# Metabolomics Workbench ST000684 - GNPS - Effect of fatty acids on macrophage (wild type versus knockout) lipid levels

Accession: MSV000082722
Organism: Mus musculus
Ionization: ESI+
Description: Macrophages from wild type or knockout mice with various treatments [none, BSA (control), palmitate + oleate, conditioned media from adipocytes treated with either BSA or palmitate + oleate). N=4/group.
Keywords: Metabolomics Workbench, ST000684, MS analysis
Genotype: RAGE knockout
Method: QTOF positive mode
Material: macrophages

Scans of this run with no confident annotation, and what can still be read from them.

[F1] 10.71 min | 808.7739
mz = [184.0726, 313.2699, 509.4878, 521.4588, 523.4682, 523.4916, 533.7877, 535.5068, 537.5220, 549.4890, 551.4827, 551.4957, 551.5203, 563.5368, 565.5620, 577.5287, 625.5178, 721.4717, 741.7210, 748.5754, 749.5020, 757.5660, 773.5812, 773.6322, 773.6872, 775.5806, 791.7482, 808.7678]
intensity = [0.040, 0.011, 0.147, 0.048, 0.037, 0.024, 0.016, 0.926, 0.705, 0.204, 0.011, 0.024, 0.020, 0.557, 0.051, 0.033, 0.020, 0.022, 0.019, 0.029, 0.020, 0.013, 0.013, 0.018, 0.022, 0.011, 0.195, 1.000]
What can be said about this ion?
Precursor loses NH3 to 791.7482. Formula: undetermined. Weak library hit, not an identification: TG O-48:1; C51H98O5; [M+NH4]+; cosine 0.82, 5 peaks.

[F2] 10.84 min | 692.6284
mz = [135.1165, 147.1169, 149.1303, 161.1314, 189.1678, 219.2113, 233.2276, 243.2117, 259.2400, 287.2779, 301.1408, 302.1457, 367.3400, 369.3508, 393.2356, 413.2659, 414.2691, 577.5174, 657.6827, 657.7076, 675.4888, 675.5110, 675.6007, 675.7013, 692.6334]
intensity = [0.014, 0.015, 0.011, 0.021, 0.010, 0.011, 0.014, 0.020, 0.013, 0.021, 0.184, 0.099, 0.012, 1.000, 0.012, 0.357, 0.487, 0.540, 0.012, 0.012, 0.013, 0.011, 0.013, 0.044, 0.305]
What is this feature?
Tentatively the lipid CE 20:3 (C47H78O2, [M+NH4]+).

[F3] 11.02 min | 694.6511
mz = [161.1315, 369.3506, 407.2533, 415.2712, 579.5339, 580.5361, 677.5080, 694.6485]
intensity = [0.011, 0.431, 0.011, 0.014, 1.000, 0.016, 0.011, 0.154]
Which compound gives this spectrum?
Best ion formula, uncertain: C47H84NO2+. Class: Steroids and steroid derivatives. Confidence 0.78.

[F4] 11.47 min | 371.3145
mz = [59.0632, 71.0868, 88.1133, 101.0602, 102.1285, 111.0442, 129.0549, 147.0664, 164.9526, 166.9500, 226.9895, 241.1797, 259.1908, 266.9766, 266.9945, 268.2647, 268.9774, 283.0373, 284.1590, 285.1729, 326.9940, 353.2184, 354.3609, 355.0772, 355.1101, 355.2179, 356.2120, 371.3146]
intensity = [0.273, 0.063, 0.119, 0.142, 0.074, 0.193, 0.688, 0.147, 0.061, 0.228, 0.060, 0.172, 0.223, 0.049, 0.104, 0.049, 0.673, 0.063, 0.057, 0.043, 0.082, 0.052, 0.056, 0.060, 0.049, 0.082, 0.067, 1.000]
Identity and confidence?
Composition C22H43O4+; not identified further. A better scan would help confirm this.

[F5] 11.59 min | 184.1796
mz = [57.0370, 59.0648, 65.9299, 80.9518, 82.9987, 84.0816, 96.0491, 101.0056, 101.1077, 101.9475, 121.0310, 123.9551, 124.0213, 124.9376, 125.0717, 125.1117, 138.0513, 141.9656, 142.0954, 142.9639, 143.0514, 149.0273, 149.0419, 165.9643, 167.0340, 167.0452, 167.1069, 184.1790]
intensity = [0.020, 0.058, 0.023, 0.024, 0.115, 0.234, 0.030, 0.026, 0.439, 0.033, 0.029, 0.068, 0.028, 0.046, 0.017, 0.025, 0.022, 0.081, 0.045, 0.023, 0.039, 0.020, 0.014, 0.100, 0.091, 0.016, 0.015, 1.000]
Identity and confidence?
Fragments with one fitting formula: 101.1077 C5H13N2+. Formula: undetermined. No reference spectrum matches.

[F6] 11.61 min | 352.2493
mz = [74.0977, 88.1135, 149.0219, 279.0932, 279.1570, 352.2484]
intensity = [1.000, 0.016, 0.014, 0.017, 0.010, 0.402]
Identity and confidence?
Best ion formula, uncertain: C20H34NO4+. A better scan would help confirm this.

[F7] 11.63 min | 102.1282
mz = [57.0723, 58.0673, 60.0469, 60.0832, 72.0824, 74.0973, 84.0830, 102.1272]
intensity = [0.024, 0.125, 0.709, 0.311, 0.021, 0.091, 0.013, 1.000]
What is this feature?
Precursor loses C2H4 to 74.0973. Likely formula C6H15N ([M+H]+, ion C6H16N+).

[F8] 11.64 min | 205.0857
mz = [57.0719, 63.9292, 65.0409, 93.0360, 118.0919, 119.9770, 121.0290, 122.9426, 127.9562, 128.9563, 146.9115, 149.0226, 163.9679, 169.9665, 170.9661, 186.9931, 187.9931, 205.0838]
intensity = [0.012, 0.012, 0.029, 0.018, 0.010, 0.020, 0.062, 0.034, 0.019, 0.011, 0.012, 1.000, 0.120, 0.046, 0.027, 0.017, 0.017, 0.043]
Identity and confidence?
Precursor loses C4H8 to 149.0226. Assigned ions: 149.0226 C8H5O3+, 121.0290 C7H5O2+. [M+H-H2O]+ of C12H14O4; probably Monobutyl phthalate, CCCCOC(=O)c1ccccc1C(=O)O or a near isomer. Confidence 0.83.
Chance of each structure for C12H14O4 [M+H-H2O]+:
- Monobutyl phthalate, CCCCOC(=O)c1ccccc1C(=O)O: 40%
- none of these: 60%

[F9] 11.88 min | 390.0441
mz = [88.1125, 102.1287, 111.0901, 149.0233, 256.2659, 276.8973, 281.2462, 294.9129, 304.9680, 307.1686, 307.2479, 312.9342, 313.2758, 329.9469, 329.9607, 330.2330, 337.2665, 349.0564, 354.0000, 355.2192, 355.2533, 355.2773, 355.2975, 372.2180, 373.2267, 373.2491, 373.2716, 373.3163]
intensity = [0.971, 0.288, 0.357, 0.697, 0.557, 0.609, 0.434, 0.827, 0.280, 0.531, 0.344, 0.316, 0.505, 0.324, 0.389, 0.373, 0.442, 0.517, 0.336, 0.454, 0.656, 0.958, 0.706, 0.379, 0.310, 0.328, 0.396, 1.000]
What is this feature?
Fragments with one fitting formula: 102.1287 C6H16N+, 88.1125 C5H14N+. Formula: undetermined. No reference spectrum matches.

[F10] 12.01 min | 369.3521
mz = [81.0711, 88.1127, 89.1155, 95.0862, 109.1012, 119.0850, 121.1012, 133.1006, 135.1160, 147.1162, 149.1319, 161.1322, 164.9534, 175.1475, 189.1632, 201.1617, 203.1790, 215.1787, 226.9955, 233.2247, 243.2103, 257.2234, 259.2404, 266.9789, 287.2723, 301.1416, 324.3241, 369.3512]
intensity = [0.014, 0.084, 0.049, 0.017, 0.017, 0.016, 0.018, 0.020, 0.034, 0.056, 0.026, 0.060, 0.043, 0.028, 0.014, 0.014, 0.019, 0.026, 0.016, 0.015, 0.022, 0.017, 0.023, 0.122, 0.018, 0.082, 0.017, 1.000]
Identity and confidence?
Peaks explained: 161.1322 C12H17+, 147.1162 C11H15+, 135.1160 C10H15+. Composition C27H45+; not identified further.
